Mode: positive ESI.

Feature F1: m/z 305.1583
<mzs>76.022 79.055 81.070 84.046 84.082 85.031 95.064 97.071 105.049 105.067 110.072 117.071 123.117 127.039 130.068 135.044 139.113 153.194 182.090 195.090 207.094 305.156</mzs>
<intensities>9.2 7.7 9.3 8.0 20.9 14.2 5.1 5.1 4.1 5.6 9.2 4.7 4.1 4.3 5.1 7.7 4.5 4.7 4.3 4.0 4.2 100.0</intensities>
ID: Fragments with one fitting formula: 139.113 C9H15O+, 123.117 C9H15+, 84.082 C5H10N+, 79.055 C6H7+. Often a marker: 84.082 (lysine or pipecolate immonium); isomers are possible. RT = 2.4 min

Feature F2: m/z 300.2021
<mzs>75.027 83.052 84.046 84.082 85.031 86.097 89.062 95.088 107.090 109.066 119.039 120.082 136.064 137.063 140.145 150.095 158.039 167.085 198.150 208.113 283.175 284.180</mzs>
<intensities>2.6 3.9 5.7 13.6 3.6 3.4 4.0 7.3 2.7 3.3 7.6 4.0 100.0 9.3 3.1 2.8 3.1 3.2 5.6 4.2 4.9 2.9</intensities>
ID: Fragments with one fitting formula: 84.082 C5H10N+, 84.046 C4H6NO+. RT = 2.4 min

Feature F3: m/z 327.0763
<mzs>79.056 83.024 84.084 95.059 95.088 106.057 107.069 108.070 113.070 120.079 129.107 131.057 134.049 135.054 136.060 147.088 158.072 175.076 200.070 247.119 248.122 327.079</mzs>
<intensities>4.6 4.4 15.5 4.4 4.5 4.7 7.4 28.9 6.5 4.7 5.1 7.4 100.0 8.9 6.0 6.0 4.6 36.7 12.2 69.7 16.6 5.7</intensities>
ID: Candidate ion formulas, none certain: C12H15N4O5S+ (72% of fragment height). Neutral losses: SO3 to 247.119. Fragments with one fitting formula: 107.069 C4H11O3+. RT = 2.4 min

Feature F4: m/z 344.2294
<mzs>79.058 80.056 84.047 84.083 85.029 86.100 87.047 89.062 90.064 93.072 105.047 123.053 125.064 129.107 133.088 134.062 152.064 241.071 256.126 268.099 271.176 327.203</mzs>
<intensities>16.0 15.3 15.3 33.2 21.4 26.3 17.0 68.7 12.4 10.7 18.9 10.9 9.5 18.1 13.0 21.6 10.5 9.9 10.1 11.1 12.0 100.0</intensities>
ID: Ion formula probably C14H34NO8+. A better scan would help confirm this. Much of the strong signal is not assigned to this ion. RT = 2.4 min

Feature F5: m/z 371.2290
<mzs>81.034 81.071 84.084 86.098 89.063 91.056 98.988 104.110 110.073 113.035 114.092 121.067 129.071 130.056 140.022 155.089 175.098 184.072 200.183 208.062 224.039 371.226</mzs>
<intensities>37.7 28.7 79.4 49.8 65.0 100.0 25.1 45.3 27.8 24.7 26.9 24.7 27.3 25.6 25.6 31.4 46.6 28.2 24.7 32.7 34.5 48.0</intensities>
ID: Fragments with one fitting formula: 81.071 C6H9+. RT = 2.4 min

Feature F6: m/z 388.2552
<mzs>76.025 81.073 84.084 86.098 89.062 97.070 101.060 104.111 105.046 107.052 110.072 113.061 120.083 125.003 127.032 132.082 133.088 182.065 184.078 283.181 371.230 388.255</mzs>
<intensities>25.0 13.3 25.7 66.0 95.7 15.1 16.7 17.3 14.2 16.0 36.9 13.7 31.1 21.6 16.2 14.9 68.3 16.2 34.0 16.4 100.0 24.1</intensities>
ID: Ion formula probably C16H38NO9+. A better scan would help confirm this. RT = 2.4 min

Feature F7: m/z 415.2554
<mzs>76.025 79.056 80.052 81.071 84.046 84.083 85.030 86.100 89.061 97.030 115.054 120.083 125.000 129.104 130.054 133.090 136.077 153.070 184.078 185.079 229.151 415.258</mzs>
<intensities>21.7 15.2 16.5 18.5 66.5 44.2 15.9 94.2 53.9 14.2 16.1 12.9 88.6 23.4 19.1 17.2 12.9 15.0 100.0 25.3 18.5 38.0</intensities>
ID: Fragments with one fitting formula: 97.030 C5H5O2+, 89.061 C4H9O2+, 85.030 C4H5O2+, 84.046 C4H6NO+, 81.071 C6H9+. Often a marker: 89.061 (polyethylene glycol unit), 84.046 (glutamate or glutamine fragment); isomers are possible. RT = 2.4 min

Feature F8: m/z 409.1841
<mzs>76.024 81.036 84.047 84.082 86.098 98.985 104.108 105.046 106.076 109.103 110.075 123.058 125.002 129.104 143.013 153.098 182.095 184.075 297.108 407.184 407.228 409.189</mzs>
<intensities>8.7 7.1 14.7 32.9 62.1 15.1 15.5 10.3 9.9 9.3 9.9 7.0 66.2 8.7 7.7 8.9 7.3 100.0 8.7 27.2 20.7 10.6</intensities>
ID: Fragments with one fitting formula: 129.104 C6H13N2O+, 109.103 C8H13+, 104.108 C5H14NO+, 84.082 C5H10N+. Often a marker: 104.108 (choline), 84.082 (lysine or pipecolate immonium); isomers are possible. RT = 2.4 min

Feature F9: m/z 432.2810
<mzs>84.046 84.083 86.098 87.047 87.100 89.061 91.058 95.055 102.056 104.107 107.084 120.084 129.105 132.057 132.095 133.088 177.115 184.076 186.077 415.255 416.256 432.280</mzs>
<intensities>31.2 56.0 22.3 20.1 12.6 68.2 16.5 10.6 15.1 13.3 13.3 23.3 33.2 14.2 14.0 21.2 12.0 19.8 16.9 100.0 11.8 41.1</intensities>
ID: Neutral losses: NH3 to 415.255. Fragments with one fitting formula: 104.107 C5H14NO+, 102.056 C4H8NO2+, 89.061 C4H9O2+, 84.046 C4H6NO+. Often a marker: 89.061 (polyethylene glycol unit), 84.046 (glutamate or glutamine fragment); isomers are possible. RT = 2.4 min

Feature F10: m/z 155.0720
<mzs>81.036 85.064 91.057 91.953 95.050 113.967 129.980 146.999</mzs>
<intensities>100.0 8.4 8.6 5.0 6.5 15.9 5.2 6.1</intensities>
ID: Ion formula C8H11O3+; adduct and structure open. A better scan would help confirm this. Much of the strong signal is not assigned to this ion. RT = 2.4 min

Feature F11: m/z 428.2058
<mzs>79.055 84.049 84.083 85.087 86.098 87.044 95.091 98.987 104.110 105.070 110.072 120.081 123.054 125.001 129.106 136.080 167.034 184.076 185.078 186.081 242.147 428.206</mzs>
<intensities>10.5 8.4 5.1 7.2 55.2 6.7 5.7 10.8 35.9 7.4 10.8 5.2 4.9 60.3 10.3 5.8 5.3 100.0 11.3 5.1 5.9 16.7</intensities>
<label>"C6H7+" "" "" "" "C5H12N+" "C4H7O2+" "" "" "" "C8H9+" "" "C8H10N+" "" "C2H6O4P+" "" "" "C8H7O4+" "C12H10NO+" "" "" "" "C17H35NO9P+ (precursor)"</label>
ID: A weak lead: LPC 9:1;O2, C17H34NO9P, [M+H]+. RT = 2.5 min

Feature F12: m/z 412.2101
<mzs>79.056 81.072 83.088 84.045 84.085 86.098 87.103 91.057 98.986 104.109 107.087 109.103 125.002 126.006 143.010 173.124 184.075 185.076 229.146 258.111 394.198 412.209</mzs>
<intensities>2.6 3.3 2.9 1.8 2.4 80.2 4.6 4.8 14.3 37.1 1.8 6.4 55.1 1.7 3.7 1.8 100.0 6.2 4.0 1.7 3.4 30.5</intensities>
<label>"" "" "" "" "" "C5H12N+" "" "" "" "" "" "" "" "" "" "" "" "" "" "" "" "C17H35NO8P+ (precursor)"</label>
ID: A weak lead: LPC 9:1;O, C17H34NO8P, [M+H]+. RT = 2.5 min

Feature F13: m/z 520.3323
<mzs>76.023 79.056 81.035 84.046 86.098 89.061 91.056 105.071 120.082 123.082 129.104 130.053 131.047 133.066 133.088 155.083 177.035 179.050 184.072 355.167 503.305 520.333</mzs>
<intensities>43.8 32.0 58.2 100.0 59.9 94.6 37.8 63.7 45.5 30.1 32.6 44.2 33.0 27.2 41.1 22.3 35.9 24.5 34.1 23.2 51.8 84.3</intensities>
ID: Neutral losses: NH3 to 503.305. Fragments with one fitting formula: 129.104 C6H13N2O+, 123.082 C8H11O+, 89.061 C4H9O2+, 86.098 C5H12N+, 79.056 C6H7+. Often a marker: 89.061 (polyethylene glycol unit); isomers are possible. RT = 2.5 min

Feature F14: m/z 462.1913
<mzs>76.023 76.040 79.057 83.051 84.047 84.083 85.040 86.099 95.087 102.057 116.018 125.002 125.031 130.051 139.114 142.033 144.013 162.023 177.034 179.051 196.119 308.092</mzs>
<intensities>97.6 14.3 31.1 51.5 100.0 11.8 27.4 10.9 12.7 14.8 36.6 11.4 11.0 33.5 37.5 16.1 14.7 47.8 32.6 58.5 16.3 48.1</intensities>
<label>"" "C2H6NO2+" "" "" "" "" "C3H5N2O+" "" "C7H11+" "" "" "" "" "C5H8NO3+" "C9H15O+" "C6H8NOS+" "CH6NO7+" "C5H8NO3S+" "" "C13H7O+" "C7H18NO5+" "C10H18N3O6S+"</label>
ID: Ion formula probably C19H32N3O8S+. Class: Carboxylic acids and derivatives. RT = 2.5 min

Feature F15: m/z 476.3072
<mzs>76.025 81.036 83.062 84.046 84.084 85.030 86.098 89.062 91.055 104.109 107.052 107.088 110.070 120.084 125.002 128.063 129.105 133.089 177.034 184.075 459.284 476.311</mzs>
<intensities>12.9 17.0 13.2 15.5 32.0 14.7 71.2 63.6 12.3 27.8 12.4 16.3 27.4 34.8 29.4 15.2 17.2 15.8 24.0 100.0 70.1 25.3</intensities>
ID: Neutral losses: NH3 to 459.284. Fragments with one fitting formula: 86.098 C5H12N+, 85.030 C4H5O2+, 84.046 C4H6NO+, 83.062 C4H7N2+. Often a marker: 84.046 (glutamate or glutamine fragment); isomers are possible. RT = 2.5 min

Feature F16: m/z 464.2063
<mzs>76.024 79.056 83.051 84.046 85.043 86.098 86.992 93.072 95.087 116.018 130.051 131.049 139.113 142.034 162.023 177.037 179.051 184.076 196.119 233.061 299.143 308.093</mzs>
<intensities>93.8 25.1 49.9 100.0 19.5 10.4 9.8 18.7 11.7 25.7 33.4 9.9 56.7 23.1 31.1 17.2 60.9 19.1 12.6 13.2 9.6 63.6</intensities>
<label>"" "" "" "" "" "C5H12N+" "" "" "C7H11+" "" "C5H8NO3+" "C9H7O+" "C9H15O+" "" "C5H8NO3S+" "C10H9OS+" "" "" "C7H18NO5+" "" "" "C10H18N3O6S+"</label>
ID: Likely formula C19H33N3O8S ([M+H]+, ion C19H34N3O8S+). Class: Carboxylic acids and derivatives. RT = 2.5 min.
Chance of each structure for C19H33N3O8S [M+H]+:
GSHNA, CCCCCC1OC(O)CC1SCC(NC(=O)CCC(N)C(=O)O)C(=O)NCC(=O)O (0.30)
4-hydroxynonenal glutathione, CCCCCC(O)C(CC=O)SCC(NC(=O)CCC(N)C(=O)O)C(=O)NCC(=O)O (0.21)
not listed (0.49)

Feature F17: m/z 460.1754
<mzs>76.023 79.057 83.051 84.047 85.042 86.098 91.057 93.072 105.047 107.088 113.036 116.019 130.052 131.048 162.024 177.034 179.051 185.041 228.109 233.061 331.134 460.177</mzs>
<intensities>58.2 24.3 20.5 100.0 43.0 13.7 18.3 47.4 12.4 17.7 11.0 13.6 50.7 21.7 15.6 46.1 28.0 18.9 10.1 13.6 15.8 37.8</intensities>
<label>"C2H6NS+" "" "" "" "" "" "C4H11S+" "" "C3H9N2S+" "" "" "" "" "" "C5H8NO3S+" "" "" "" "C7H18NO7+" "" "C14H23N2O5S+" "C19H30N3O8S+ (precursor)"</label>
ID: Ion formula probably C19H30N3O8S+. RT = 2.5 min.
Chance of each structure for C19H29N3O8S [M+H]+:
CCC=CC=CC(CC(=O)O)SCC(NC(=O)CCC(N)C(=O)O)C(=O)NCC(=O)O (in silico) (0.10)
not listed (0.90)

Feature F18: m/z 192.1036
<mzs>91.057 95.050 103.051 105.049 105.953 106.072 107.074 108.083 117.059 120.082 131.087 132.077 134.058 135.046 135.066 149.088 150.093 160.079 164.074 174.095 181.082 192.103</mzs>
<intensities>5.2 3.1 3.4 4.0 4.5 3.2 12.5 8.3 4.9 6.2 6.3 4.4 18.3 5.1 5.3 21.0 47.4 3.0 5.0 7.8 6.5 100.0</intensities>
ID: Ion formula C11H14NO2+; adduct and structure open. A better scan would help confirm this. RT = 2.5 min

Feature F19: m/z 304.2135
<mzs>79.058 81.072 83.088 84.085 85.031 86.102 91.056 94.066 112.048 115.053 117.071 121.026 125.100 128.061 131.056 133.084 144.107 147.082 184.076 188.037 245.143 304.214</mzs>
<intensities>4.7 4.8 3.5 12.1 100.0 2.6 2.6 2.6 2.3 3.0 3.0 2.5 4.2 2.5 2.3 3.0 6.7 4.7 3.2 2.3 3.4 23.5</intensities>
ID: Ion formula C15H30NO5+; adduct and structure open. A better scan would help confirm this. Much of the strong signal is not assigned to this ion. RT = 2.5 min

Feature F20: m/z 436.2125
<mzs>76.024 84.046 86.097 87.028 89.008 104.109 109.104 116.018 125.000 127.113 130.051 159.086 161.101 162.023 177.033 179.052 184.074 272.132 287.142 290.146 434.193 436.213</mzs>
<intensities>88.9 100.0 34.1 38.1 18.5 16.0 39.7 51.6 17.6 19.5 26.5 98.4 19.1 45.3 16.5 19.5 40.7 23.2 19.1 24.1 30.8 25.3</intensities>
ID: Fragments with one fitting formula: 86.097 C5H12N+. RT = 2.5 min

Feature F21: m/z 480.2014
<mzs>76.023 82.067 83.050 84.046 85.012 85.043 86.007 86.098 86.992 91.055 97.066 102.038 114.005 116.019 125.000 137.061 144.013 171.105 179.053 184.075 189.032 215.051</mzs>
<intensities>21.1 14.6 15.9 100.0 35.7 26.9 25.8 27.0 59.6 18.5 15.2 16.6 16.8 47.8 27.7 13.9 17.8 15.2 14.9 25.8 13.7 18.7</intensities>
<label>"C2H6NS+" "" "C5H7O+" "" "" "" "C3H4NS+" "C5H12N+" "" "C7H7+" "C6H9O+" "C4H8NS+" "" "" "" "C8H9O2+" "" "" "C10H11OS+" "" "" ""</label>
ID: Ion formula probably C19H34N3O9S+. Another ion of the same compound would help confirm this. RT = 2.5 min

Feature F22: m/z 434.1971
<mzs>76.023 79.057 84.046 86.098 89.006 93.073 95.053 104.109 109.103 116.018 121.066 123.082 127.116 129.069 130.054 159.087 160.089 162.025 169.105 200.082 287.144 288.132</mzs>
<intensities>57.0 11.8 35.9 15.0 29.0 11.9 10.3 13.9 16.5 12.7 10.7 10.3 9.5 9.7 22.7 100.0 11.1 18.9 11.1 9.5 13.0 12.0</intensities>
<label>"C2H6NS+" "" "" "C5H12N+" "C3H5OS+" "" "" "" "" "C4H6NOS+" "" "C8H11O+" "" "C10H9+" "" "" "" "" "C10H17S+" "C11H10N3O+" "C13H23N2O3S+" ""</label>
ID: Likely formula C18H31N3O7S ([M+H]+, ion C18H32N3O7S+). Class: Carboxylic acids and derivatives. RT = 2.6 min.
Chance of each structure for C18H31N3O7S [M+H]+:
CCCCCC(=O)CCSCC(NC(=O)CCC(N)C(=O)O)C(=O)NCC(=O)O (in silico) (0.15)
CCCCCC(CC=O)SCC(NC(=O)CCC(N)C(=O)O)C(=O)NCC(=O)O (0.11)
not listed (0.74)

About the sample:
Source: Mus musculus
Instrument: maXis
Study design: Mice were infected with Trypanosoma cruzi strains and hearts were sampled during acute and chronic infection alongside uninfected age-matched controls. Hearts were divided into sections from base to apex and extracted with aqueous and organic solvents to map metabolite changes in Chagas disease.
Material: heart tissue
Health: uninfected control
Dataset: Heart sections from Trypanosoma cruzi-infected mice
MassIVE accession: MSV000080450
